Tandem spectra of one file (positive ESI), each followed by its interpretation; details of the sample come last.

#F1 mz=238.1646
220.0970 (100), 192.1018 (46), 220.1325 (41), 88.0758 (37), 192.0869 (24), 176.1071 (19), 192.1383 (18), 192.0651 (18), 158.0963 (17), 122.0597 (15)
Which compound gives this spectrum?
Ion formula probably C10H24NO5+. This spectrum alone may not be enough to confirm it. RT 28 s.

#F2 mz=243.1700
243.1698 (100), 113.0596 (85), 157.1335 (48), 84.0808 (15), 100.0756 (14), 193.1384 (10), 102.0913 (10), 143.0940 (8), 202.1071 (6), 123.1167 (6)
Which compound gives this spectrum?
C12H23N2O3+; most likely C12H22N2O3 as [M+H]+. No structure assigned. RT 35 s.
Candidates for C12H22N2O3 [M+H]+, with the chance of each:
C=C(C)C(=O)OCCN1CCN(CCO)CC1, p=14%
not listed, p=86%
Assigned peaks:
84.0808: C5H10N+ (C7H13NO3 lost)
100.0756: C5H10NO+ (C7H13NO2 lost)
102.0913: C5H12NO+ (C7H11NO2 lost)
113.0596: C6H9O2+ (C6H14N2O lost)
123.1167: C9H15+ (C3H8N2O3 lost)
157.1335: C8H17N2O+ (C4H6O2 lost)
243.1698: C12H23N2O3+ precursor

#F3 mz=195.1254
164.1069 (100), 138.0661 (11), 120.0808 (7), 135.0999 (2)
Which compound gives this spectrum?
By mass alone: 164.1069 C10H14NO+, 138.0661 C6H8N3O+, 120.0808 C8H10N+. RT 63 s.

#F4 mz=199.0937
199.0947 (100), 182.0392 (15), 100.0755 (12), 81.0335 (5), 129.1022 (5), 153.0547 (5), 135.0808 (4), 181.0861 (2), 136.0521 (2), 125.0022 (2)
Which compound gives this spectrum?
By mass alone: 153.0547 C8H9O3+, 129.1022 C6H13N2O+. RT 78 s.

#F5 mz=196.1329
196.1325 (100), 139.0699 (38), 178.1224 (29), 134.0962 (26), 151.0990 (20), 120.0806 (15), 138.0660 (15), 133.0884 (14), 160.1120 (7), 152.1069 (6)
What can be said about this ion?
The ion is C11H18NO2+. Likely class: Benzene and substituted derivatives. RT 101 s.
Assigned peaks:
120.0806: C8H10N+ (C3H8O2 lost)
134.0962: C9H12N+ (C2H6O2 lost)
151.0990: C9H13NO+•
152.1069: C9H14NO+ (C2H4O lost)
160.1120: C11H14N+ (2 H2O lost)
178.1224: C11H16NO+ (H2O lost)
196.1325: C11H18NO2+ precursor

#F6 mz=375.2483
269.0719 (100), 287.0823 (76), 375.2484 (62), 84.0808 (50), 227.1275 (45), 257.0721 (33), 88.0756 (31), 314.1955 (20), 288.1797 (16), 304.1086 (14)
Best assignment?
Ion formula probably C18H35N2O6+. Another ion of the same compound would help confirm this. RT 111 s.

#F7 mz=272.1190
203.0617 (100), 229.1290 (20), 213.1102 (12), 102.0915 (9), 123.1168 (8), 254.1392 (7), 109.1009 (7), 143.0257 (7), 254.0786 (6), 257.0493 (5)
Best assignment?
Not annotated. RT 125 s.

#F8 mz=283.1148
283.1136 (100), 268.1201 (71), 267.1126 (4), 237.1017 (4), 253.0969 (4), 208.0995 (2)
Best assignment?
The ion is C12H20NaO6+. Another ion of the same compound would help confirm this. RT 138 s.

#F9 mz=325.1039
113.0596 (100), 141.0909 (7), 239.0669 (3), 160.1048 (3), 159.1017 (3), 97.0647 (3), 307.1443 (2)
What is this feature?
Ion formula probably C17H18NaO5+. RT 149 s.
Assigned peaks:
113.0596: C6H9O2+
141.0909: C8H13O2+ (C9H5NaO3 lost)

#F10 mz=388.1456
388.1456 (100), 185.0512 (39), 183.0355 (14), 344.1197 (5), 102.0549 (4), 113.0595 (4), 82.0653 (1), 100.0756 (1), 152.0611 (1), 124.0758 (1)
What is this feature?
Ion formula probably C24H23NO2P+. RT 152 s.

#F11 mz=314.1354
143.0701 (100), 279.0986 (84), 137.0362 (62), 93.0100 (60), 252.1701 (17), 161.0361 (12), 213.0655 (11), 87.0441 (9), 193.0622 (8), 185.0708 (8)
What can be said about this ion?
Precursor loses H2O + NH3 to 279.0986. Candidate ion formulas, none certain: C11H25NO7P+ (score 0.78, explains 71%). The first would be C11H24NO7P as [M+H]+. Assuming C11H25NO7P+: main product ions: 279.0986 C11H20O6P+, 193.0622 C7H14O4P+, 161.0361 C6H10O3P+, 143.0701 C7H11O3+, 137.0362 C4H10O3P+, 87.0441 C4H7O2+. RT 158 s.

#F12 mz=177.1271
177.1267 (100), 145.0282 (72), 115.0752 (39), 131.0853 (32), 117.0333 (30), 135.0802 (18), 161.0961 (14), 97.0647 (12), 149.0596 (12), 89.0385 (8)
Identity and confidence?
The ion is C12H17O+. RT 159 s.

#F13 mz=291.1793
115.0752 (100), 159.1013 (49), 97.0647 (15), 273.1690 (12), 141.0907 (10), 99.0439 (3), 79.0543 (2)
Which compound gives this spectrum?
Tentatively 2-(6-hydroxyhexanoyloxy)ethyl 6-hydroxyhexanoate, O=C(CCCCCO)OCCOC(=O)CCCCCO (C14H26O6, [M+H]+). Likely class: Fatty Acyls. RT 167 s.
Candidates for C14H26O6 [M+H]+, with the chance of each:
2-(6-hydroxyhexanoyloxy)ethyl 6-hydroxyhexanoate, O=C(CCCCCO)OCCOC(=O)CCCCCO, p=63%
not listed, p=37%
Assigned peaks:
97.0647: C6H9O+ (C8H18O5 lost)
115.0752: C6H11O2+ (C8H16O4 lost)
141.0907: C8H13O2+ (C6H14O4 lost)
159.1013: C8H15O3+ (C6H12O3 lost)
273.1690: C14H25O5+ (H2O lost)

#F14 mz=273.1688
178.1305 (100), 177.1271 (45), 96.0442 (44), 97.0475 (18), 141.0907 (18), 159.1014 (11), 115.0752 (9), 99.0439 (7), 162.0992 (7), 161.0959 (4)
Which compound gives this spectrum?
The ion is C14H25O5+. Another ion of the same compound would help confirm this. Some main peaks are unassigned, so the spectrum may be mixed. RT 167 s.

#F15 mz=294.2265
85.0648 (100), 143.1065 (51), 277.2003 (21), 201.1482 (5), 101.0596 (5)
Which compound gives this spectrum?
Tentatively C=COCC(C)OCC(C)OCC(C)OCC(C)O (C14H28O5, [M+NH4]+). RT 168 s.
Candidates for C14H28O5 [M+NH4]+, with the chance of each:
C=COCC(C)OCC(C)OCC(C)OCC(C)O, p=52%
CC(O)COC(C)COC(C)COCC1CCCO1, p=7%
2-[2-[2-(2-ethenoxypropoxy)propoxy]propoxy]propan-1-ol, C=COC(C)COC(C)COC(C)COC(C)CO, p=3%
C=CCOCCOCC(C)OCC(C)OCC(C)O (in silico), p=3%
not listed, p=35%
Assigned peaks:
85.0648: C5H9O+
101.0596: C5H9O2+ (C9H23NO3 lost)
143.1065: C8H15O2+ (C6H17NO3 lost)
201.1482: C11H21O3+ (C3H11NO2 lost)
277.2003: C14H29O5+ (NH3 lost)

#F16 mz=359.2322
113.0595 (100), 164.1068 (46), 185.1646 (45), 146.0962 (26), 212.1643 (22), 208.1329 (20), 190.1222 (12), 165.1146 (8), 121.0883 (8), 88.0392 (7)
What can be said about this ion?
Ion formula probably C21H31N2O3+. Another ion of the same compound would help confirm this. RT 171 s.
Assigned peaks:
88.0392: C3H6NO2+
113.0595: C6H9O2+
146.0962: C10H12N+
164.1068: C10H14NO+ (C11H17NO2 lost)
185.1646: C10H21N2O+ (C11H10O2 lost)
190.1222: C12H16NO+ (C9H15NO2 lost)
208.1329: C12H18NO2+ (C9H13NO lost)
212.1643: C12H22NO2+ (C9H9NO lost)

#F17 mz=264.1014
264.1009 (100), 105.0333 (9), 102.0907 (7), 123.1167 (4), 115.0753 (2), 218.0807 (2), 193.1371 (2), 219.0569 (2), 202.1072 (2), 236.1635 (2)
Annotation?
Ion formula probably C17H14NO2+. RT 181 s.

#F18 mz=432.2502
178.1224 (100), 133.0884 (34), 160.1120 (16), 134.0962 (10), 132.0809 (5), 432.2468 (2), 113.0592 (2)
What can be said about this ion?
By mass alone: 160.1120 C11H14N+, 134.0962 C9H12N+, 132.0809 C9H10N+. Candidate ion formulas, none certain: C21H39NO6P+ (score 0.45, explains 82%). RT 182 s.

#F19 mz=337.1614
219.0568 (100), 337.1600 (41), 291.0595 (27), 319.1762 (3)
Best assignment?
The ion is C16H26NaO6+. Another ion of the same compound would help confirm this. Some main peaks are unassigned, so the spectrum may be mixed. RT 183 s.

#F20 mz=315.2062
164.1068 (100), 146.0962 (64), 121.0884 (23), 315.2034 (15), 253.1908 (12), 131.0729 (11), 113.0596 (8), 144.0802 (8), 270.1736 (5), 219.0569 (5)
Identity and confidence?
C19H27N2O2+; most likely C19H26N2O2 as [M+H]+. No structure assigned. RT 185 s.
Assigned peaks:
113.0596: C6H9O2+
121.0884: C8H11N+•
131.0729: C9H9N+•
144.0802: C10H10N+ (C9H17NO2 lost)
146.0962: C10H12N+ (C9H15NO2 lost)
164.1068: C10H14NO+ (C9H13NO lost)
315.2034: C19H27N2O2+ precursor

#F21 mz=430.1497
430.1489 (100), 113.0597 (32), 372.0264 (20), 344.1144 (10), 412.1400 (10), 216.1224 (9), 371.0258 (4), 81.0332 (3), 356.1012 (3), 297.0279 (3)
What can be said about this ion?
Precursor loses H2O to 412.1400. By mass alone: 113.0597 C6H9O2+, 81.0332 C5H5O+. RT 185 s.

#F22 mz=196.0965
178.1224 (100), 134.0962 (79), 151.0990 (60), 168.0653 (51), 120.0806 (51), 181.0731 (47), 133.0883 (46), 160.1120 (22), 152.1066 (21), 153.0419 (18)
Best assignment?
C10H14NO3+; most likely C10H13NO3 as [M+H]+. No structure assigned. RT 194 s.
Assigned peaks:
120.0806: C8H10N+ (C2H4O3 lost)
133.0883: C9H11N+•
134.0962: C9H12N+ (CH2O3 lost)
151.0990: C9H13NO+•
152.1066: C9H14NO+ (CO2 lost)
153.0419: C7H7NO3+•
168.0653: C8H10NO3+ (C2H4 lost)
181.0731: C9H11NO3+•

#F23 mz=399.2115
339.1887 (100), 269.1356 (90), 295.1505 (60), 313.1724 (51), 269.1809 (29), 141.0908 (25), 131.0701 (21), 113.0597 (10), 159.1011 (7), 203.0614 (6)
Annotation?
By mass alone: 159.1011 C8H15O3+, 141.0908 C8H13O2+, 131.0701 C6H11O3+, 113.0597 C6H9O2+. RT 195 s.

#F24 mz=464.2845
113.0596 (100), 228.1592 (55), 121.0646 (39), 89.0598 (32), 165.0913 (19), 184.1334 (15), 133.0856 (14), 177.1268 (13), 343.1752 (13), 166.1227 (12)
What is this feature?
Ion formula probably C22H42NO9+. RT 195 s.
Candidates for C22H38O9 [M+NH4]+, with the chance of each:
OCCOCCOCCOCCOCCOCCOCCOCCOc1ccccc1, p=14%
not listed, p=86%
Assigned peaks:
89.0598: C4H9O2+
113.0596: C6H9O2+
121.0646: C8H9O+
133.0856: C6H13O3+
165.0913: C10H13O2+
166.1227: C10H16NO+
177.1268: C12H17O+
184.1334: C10H18NO2+
228.1592: C12H22NO3+

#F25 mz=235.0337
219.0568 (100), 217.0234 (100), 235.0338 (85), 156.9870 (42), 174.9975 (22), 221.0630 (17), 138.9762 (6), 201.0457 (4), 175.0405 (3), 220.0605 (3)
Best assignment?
C12H12OPS+; most likely C12H11OPS as [M+H]+. No structure assigned. Likely class: Benzene and substituted derivatives. RT 198 s.
Candidates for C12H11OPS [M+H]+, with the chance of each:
OP(=S)(c1ccccc1)c1ccccc1, p=41%
OP1(S)(c2ccccc2)c2ccccc21 (in silico), p=3%
not listed, p=56%
Assigned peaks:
156.9870: C6H6OPS+ (C6H6 lost)
235.0338: C12H12OPS+ precursor

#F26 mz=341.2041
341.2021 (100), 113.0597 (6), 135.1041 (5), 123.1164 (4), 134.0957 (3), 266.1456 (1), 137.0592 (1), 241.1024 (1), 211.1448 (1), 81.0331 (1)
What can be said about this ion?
By mass alone: 134.0957 C9H12N+, 123.1164 C9H15+, 113.0597 C6H9O2+, 81.0331 C5H5O+. Candidate ion formulas, none certain: C15H30N2NaO5+ (score 0.08, explains 63%). RT 201 s.

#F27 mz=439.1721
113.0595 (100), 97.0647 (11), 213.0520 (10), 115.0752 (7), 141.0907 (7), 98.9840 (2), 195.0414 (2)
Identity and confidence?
By mass alone: 141.0907 C8H13O2+, 115.0752 C6H11O2+, 113.0595 C6H9O2+, 97.0647 C6H9O+. Candidate ion formulas, none certain: C18H32O10P+ (score 0.43, explains 100%); C23H28NaO7+ (score 0.42, explains 100%). RT 201 s.

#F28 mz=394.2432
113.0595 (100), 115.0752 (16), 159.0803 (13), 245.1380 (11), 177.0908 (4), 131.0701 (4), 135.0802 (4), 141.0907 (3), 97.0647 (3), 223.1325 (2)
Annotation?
Candidate ion formulas, none certain: C18H36NO8+ (score 0.82, explains 92%). The first would be C18H32O8 as [M+NH4]+. Assuming C18H36NO8+: assigned ions: 245.1380 C12H21O5+, 177.0908 C11H13O2+, 159.0803 C11H11O+, 115.0752 C6H11O2+, 113.0595 C6H9O2+. RT 204 s.

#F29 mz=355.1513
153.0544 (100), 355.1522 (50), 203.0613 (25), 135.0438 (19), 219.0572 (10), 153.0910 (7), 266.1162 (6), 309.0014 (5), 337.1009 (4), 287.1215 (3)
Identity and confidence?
Ion formula probably C19H24NaO5+. Another ion of the same compound would help confirm this. RT 205 s.
Assigned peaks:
135.0438: C8H7O2+
153.0544: C8H9O3+
153.0910: C9H13O2+
355.1522: C19H24NaO5+ precursor

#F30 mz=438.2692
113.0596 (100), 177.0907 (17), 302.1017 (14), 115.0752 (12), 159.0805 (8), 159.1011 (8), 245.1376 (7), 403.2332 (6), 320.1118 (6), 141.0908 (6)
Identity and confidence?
Ion formula probably C20H40NO9+. RT 206 s.
Candidates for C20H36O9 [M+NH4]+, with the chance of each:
C=C(C)C(=O)OCCOCCOCCOCCOCCOCCOC(=O)CCC, p=13%
COC1CC(OC2C(C)OC(OC3CCC(O)OC3C)CC2OC)OC(C)C1O, p=5%
COC1CC(OC2C(O)CC(C)OC2C)OC(C)C1OC1CC(O)C(O)C(C)O1, p=4%
not listed, p=78%
Assigned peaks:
113.0596: C6H9O2+
115.0752: C6H11O2+
141.0908: C8H13O2+
159.0805: C11H11O+
159.1011: C8H15O3+
177.0907: C11H13O2+
245.1376: C12H21O5+ (C8H19NO4 lost)
403.2332: C20H35O8+ (H2O + NH3 lost)

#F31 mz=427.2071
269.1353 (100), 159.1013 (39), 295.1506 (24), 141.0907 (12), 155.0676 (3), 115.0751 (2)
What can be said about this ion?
By mass alone: 159.1013 C8H15O3+, 141.0907 C8H13O2+. Candidate ion formulas, none certain: C23H32NaO6+ (score 0.12, explains 100%). RT 208 s.

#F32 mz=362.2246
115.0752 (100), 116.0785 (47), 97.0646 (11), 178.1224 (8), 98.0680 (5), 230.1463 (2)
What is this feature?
By mass alone: 115.0752 C6H11O2+, 97.0646 C6H9O+. RT 214 s.

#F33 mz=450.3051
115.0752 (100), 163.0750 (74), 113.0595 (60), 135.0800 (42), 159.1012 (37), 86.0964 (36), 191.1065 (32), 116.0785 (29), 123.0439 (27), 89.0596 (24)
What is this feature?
Candidate ion formulas, none certain: C22H44NO8+ (score 0.76, explains 89%). Assuming C22H44NO8+: main product ions: 191.1065 C12H15O2+, 163.0750 C10H11O2+, 159.1012 C8H15O3+, 135.0800 C9H11O+, 123.0439 C7H7O2+, 115.0752 C6H11O2+, 113.0595 C6H9O2+, 89.0596 C4H9O2+. RT 217 s.

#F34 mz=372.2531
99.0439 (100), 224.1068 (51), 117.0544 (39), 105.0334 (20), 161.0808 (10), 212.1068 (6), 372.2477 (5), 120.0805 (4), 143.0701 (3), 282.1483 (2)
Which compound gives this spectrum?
By mass alone: 161.0808 C7H13O4+, 117.0544 C5H9O3+, 99.0439 C5H7O2+. Candidate ion formulas, none certain: C23H34NO3+ (score 0.45, explains 68%). RT 218 s.

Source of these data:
Source: Homo sapiens
Instrument: Q Exactive
Sample: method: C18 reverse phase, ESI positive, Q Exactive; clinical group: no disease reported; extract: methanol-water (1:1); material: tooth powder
Data set: phase2 1000 teeth
